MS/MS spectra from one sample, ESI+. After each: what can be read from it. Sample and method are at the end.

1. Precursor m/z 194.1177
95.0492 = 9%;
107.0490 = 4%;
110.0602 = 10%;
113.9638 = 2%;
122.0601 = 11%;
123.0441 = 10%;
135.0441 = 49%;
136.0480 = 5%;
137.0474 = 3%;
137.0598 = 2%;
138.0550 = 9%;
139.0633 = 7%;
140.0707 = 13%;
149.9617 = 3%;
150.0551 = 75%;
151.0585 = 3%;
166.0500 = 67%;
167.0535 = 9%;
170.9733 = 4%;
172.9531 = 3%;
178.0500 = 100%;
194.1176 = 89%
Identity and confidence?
C11H16NO2+; most likely C11H15NO2 as [M+H]+. No structure assigned. This scan alone may not settle the call. Eluted at 48 s.
Peaks:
194.1176: C11H16NO2+ precursor
150.0551: C8H8NO2+ (C3H8 lost)
140.0707: C7H10NO2+ (C4H6 lost)
138.0550: C7H8NO2+ (C4H8 lost)
135.0441: C8H7O2+ (C3H9N lost)
123.0441: C7H7O2+ (C4H9N lost)
122.0601: C7H8NO+ (C4H8O lost)
110.0602: C6H8NO+ (C5H8O lost)
95.0492: C6H7O+ (C5H9NO lost)

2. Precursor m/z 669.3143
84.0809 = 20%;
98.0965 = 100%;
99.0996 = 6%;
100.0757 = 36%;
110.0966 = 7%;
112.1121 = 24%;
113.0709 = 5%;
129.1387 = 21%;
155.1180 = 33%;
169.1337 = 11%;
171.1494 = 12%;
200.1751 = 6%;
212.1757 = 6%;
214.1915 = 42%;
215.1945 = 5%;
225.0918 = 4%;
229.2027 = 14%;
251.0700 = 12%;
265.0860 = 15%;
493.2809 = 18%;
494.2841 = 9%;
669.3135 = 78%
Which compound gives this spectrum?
C34H45N4O10+; most likely C34H44N4O10 as [M+H]+. No structure assigned. Eluted at 48 s.
Peaks:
669.3135: C34H45N4O10+ precursor
493.2809: C28H37N4O4+ (C6H8O6 lost)
265.0860: C17H13O3+
251.0700: C16H11O3+
229.2027: C11H25N4O+
225.0918: C15H13O2+
214.1915: C11H24N3O+
212.1757: C11H22N3O+
200.1751: C10H22N3O+
171.1494: C9H19N2O+
169.1337: C9H17N2O+
155.1180: C8H15N2O+
129.1387: C7H17N2+
113.0709: C5H9N2O+
112.1121: C7H14N+
110.0966: C7H12N+
100.0757: C5H10NO+
98.0965: C6H12N+
84.0809: C5H10N+

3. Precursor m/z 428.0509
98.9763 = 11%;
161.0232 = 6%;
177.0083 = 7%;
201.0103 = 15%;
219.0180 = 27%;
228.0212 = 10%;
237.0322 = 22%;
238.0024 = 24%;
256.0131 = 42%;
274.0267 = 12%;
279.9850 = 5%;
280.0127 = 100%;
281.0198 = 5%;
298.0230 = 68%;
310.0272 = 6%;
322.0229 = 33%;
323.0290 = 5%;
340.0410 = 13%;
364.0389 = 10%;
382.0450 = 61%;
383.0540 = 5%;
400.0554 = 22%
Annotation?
Reads as metal adduct ion. Eluted at 49 s.

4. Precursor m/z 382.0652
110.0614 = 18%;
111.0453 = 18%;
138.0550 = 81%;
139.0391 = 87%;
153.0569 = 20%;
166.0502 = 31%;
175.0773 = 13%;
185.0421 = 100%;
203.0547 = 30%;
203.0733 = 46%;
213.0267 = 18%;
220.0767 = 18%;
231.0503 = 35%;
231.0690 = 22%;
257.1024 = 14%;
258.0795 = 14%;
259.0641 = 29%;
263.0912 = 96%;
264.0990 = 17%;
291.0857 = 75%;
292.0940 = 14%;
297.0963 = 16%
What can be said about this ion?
By mass alone: 139.0391 C7H7O3+, 138.0550 C7H8NO2+. Eluted at 49 s.

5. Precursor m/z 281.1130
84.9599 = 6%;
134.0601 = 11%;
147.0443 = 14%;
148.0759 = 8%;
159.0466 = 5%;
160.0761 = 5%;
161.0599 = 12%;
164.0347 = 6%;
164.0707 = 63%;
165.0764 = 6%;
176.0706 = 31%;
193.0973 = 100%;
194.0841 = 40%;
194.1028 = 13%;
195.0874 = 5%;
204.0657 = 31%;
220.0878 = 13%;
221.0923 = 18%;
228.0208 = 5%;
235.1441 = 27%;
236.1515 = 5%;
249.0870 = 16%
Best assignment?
Ion formula probably C13H17N2O5+. Eluted at 50 s.
Peaks:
249.0870: C12H13N2O4+ (CH4O lost)
221.0923: C11H13N2O3+ (C2H4O2 lost)
204.0657: C11H10NO3+ (C2H7NO2 lost)
193.0973: C10H13N2O2+ (C3H4O3 lost)
176.0706: C10H10NO2+ (C3H7NO3 lost)
164.0707: C9H10NO2+ (C4H7NO3 lost)
164.0347: C8H6NO3+ (C5H11NO2 lost)
161.0599: C10H9O2+ (C3H8N2O3 lost)
160.0761: C10H10NO+ (C3H7NO4 lost)
148.0759: C9H10NO+ (C4H7NO4 lost)
147.0443: C9H7O2+ (C4H10N2O3 lost)
134.0601: C8H8NO+ (C5H9NO4 lost)

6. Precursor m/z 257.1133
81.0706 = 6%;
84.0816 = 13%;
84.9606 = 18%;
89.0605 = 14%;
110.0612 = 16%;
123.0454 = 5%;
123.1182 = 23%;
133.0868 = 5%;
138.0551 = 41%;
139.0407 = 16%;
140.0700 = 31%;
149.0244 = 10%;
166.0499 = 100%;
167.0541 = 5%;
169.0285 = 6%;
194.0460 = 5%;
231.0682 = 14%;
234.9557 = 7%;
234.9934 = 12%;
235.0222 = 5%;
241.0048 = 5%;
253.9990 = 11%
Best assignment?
Ion formula probably C11H17N2O5+. Eluted at 51 s.
Peaks:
166.0499: C8H8NO3+ (C3H9NO2 lost)
140.0700: C7H10NO2+ (C4H7NO3 lost)
138.0551: C7H8NO2+ (C4H9NO3 lost)
133.0868: C6H13O3+ (C5H4N2O2 lost)
89.0605: C4H9O2+ (C7H8N2O3 lost)
84.0816: C5H10N+ (C6H7NO5 lost)
81.0706: C6H9+ (C5H8N2O5 lost)

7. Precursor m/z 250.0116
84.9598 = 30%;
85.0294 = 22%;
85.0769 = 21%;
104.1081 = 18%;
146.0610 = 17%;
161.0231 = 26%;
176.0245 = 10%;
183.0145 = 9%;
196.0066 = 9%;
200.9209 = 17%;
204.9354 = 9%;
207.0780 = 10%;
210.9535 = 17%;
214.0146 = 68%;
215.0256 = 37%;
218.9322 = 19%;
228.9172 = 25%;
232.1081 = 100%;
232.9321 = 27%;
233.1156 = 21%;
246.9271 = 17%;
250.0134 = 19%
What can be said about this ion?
Ion formula probably C9H9KNO5+. This ion alone may not settle the call. Some main peaks are unassigned, so the spectrum may be mixed. Eluted at 52 s.

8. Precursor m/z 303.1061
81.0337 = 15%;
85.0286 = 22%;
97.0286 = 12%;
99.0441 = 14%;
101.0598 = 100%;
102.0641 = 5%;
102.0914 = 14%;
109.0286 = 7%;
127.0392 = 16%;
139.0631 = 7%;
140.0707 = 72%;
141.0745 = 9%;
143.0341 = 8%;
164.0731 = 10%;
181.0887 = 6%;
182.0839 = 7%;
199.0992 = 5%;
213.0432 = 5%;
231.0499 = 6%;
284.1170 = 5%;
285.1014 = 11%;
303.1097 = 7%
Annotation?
By mass alone: 143.0341 C6H7O4+, 140.0707 C7H10NO2+, 127.0392 C6H7O3+, 109.0286 C6H5O2+, 102.0914 C5H12NO+, 101.0598 C5H9O2+, 99.0441 C5H7O2+, 97.0286 C5H5O2+, 85.0286 C4H5O2+, 81.0337 C5H5O+. Eluted at 54 s.

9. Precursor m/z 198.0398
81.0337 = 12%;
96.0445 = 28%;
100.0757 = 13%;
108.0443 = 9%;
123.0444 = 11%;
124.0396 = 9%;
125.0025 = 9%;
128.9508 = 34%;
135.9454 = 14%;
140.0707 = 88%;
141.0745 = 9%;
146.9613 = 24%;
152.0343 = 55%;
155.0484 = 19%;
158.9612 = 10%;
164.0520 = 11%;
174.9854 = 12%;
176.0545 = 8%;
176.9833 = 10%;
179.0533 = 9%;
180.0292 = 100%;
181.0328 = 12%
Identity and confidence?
C8H8NO5+; most likely C8H7NO5 as [M+H]+. No structure assigned. Some main peaks are unassigned, so the spectrum may be mixed. Eluted at 55 s.

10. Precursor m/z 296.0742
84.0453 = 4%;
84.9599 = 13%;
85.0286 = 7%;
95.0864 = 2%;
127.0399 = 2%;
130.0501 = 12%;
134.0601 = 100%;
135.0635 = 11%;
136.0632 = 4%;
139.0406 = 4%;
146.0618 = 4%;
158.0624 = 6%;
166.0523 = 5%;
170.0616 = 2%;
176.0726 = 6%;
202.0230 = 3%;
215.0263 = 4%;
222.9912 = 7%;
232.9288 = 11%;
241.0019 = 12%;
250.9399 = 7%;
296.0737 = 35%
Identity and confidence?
By mass alone: 130.0501 C5H8NO3+, 85.0286 C4H5O2+. Eluted at 55 s.

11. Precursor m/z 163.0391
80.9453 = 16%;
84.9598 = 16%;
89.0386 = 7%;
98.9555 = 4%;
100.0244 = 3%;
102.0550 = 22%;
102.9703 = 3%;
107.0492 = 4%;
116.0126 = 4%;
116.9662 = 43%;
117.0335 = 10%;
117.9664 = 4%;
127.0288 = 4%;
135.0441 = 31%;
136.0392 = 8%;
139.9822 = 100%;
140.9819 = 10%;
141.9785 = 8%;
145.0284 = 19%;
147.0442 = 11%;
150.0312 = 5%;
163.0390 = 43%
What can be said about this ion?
Ion formula probably C9H7O3+. Some main peaks are unassigned, so the spectrum may be mixed. Eluted at 57 s.

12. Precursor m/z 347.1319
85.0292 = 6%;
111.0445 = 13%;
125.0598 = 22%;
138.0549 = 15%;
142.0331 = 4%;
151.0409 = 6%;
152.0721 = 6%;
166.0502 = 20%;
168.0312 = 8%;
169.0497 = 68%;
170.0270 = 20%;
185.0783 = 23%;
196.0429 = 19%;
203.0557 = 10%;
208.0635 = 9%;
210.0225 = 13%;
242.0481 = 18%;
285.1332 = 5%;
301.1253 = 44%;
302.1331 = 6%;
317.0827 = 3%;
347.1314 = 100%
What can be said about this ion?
C13H24NaO9+; most likely C13H24O9 as [M+Na]+. No structure assigned. This scan alone may not settle the call. Eluted at 59 s.
Peaks:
347.1314: C13H24NaO9+ precursor
301.1253: C12H22NaO7+ (CH2O2 lost)
203.0557: C8H11O6+ (C5H13NaO3 lost)
185.0783: C7H14NaO4+ (C6H10O5 lost)
169.0497: C8H9O4+ (C5H15NaO5 lost)
125.0598: C7H9O2+
111.0445: C6H7O2+
85.0292: C4H5O2+

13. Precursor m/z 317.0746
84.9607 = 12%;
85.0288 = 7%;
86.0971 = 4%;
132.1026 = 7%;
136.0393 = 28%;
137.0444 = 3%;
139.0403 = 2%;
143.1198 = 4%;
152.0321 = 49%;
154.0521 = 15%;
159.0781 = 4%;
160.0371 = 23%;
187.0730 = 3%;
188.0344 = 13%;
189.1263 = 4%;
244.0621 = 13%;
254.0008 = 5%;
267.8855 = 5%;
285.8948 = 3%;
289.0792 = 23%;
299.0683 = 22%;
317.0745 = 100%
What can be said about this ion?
Tentative formulas, best first: C13H14N2NaO6+ 0.14. Mass differences fit CO to 289.0792. By mass alone: 132.1026 C6H14NO2+, 85.0288 C4H5O2+. Eluted at 60 s.

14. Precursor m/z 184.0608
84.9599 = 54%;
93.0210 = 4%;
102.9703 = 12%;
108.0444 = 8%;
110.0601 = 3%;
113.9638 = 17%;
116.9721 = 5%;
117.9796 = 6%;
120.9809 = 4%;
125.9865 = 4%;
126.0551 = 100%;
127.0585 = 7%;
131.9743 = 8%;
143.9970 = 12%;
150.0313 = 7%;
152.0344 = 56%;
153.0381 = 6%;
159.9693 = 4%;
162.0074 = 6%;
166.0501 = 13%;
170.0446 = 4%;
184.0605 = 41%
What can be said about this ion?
C8H10NO4+; most likely C8H9NO4 as [M+H]+. No structure assigned. Eluted at 60 s.
Peaks:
184.0605: C8H10NO4+ precursor
166.0501: C8H8NO3+ (H2O lost)
152.0344: C7H6NO3+ (CH4O lost)
126.0551: C6H8NO2+ (C2H2O2 lost)
108.0444: C6H6NO+ (C2H4O3 lost)

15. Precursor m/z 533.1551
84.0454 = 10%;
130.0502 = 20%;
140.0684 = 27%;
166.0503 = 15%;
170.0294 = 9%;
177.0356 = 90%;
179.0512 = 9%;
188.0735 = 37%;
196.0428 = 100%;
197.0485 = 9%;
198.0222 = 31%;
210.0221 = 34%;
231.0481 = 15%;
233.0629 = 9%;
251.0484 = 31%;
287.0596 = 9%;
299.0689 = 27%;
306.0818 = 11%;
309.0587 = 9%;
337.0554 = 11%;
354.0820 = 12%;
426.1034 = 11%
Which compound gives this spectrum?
C20H29N4O11S+; most likely C20H28N4O11S as [M+H]+. No structure assigned. Eluted at 61 s.
Peaks:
426.1034: C18H20NO11+ (C2H9N3S lost)
309.0587: C18H13O3S+
306.0818: C11H16NO9+
299.0689: C12H15N2O5S+
233.0629: C13H13O2S+
231.0481: C13H11O2S+
210.0221: C9H8NO3S+
198.0222: C8H8NO3S+
196.0428: C9H10NO2S+
188.0735: C8H14NO2S+
177.0356: C8H7N3S+•
170.0294: C3H8NO7+
166.0503: C8H8NO3+
140.0684: C5H8N4O+•
130.0502: C5H8NO3+
84.0454: C4H6NO+

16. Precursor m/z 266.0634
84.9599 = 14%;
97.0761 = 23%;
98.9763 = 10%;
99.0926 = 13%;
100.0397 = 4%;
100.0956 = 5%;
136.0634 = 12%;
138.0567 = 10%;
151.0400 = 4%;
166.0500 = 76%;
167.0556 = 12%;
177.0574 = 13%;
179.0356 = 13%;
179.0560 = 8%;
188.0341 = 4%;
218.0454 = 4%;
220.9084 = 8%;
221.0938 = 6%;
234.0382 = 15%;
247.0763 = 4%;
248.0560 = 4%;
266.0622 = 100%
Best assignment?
Ion formula probably C10H13NNaO6+. This ion alone may not settle the call. Eluted at 62 s.

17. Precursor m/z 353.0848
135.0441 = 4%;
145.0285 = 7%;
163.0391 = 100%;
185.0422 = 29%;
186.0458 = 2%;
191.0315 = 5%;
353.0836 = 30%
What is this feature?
Likely Vanillic acid 4-beta-d-glucoside, COc1cc(C(=O)O)ccc1OC1OC(CO)C(O)C(O)C1O or a close isomer (C14H18O9, [M+Na]+). Eluted at 62 s.
Possible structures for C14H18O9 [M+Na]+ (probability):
Vanillic acid 4-beta-d-glucoside, COc1cc(C(=O)O)ccc1OC1OC(CO)C(O)C(O)C1O (0.10)
none of these (0.90)
Peaks:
353.0836: C14H18NaO9+ precursor
191.0315: C8H8NaO4+ (C6H10O5 lost)
185.0422: C6H10NaO5+ (C8H8O4 lost)
163.0391: C9H7O3+ (C5H11NaO6 lost)
145.0285: C9H5O2+
135.0441: C8H7O2+

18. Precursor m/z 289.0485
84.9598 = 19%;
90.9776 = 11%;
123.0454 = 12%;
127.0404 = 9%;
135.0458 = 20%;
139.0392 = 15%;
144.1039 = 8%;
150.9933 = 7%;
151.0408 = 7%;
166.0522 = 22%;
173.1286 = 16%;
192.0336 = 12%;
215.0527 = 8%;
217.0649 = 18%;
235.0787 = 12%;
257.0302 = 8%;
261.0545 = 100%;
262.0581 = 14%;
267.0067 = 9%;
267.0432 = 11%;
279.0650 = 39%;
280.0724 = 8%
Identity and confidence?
Mass differences fit CO to 261.0545. By mass alone: 139.0392 C7H7O3+. Eluted at 63 s.

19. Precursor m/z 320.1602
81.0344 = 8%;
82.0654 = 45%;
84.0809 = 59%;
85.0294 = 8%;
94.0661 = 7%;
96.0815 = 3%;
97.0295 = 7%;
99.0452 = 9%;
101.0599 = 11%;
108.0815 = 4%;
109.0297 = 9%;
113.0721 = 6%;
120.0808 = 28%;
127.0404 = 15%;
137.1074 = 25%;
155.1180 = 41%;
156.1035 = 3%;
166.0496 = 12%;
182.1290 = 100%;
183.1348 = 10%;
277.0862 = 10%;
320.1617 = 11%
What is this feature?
Tentative formulas, best first: C16H22N3O4+ 0.44. By mass alone: 155.1180 C8H15N2O+, 137.1074 C8H13N2+, 120.0808 C8H10N+, 101.0599 C5H9O2+, 84.0809 C5H10N+, 82.0654 C5H8N+. Often a marker: 120.0808 (phenylalanine immonium), 84.0809 (lysine or pipecolate immonium); isomers are possible. Eluted at 63 s.

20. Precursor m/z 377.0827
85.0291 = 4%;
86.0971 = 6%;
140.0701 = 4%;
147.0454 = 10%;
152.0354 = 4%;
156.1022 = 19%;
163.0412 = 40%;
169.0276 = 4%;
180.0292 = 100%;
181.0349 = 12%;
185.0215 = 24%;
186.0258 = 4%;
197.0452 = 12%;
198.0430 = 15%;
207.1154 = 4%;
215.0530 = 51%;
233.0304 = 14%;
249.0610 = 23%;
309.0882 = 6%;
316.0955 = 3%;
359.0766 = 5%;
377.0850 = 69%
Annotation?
Ion formula probably C16H18NaO9+. Eluted at 64 s.

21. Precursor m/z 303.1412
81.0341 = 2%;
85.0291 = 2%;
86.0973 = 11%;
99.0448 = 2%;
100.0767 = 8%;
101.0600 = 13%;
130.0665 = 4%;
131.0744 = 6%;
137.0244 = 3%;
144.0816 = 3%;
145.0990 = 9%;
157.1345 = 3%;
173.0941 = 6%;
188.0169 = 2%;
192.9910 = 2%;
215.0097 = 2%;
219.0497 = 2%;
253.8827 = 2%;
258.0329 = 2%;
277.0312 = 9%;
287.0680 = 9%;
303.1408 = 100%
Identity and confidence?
By mass alone: 101.0600 C5H9O2+, 81.0341 C5H5O+. Eluted at 64 s.

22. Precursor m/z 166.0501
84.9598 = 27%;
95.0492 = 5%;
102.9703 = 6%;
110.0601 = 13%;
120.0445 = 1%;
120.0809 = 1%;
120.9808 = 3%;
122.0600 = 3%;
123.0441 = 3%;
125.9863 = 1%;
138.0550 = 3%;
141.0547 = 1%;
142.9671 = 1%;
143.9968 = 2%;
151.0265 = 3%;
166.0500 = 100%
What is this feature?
Reads as calcium adduct ion (CaC2H12N3O3+). Eluted at 64 s.

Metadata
Species: Zea mays with Bacillus subtilis
MS platform: Q-Exactive
Preparation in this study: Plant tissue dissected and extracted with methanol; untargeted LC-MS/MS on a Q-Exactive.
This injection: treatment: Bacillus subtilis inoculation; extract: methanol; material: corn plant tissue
Data set: Corn-Bacillus Interaction V
Tags: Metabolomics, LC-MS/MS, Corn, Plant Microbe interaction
